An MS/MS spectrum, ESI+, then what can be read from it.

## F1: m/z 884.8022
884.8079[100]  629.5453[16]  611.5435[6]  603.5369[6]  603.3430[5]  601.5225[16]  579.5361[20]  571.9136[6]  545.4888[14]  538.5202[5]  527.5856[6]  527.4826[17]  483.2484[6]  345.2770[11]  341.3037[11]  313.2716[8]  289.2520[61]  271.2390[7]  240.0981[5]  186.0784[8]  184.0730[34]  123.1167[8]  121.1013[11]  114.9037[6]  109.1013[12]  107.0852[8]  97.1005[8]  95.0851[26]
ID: Fragments with one fitting formula: 123.1167 C9H15+, 121.1013 C9H13+, 109.1013 C8H13+, 107.0852 C8H11+, 97.1005 C7H13+, 95.0851 C7H11+. RT 4296 s.

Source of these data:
Sample origin: Homo sapiens
Instrument: LTQ Orbitrap Velos
Preparation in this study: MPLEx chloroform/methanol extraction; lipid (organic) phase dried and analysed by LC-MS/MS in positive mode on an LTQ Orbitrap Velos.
Study design: Human Calu-3 2B4 lung cells were mock-treated or infected with MERS-CoV variants (icMERS, RFP-reporter, and deletion mutants delta16, delta35, delta4b) and sampled over a time course. Lipid extracts were analysed to study the host lipidome response to infection.
Treatment: mock infection
Material: Calu-3 2B4 cells
Time: 18 hours
Method: lipidomics, positive mode
Dataset: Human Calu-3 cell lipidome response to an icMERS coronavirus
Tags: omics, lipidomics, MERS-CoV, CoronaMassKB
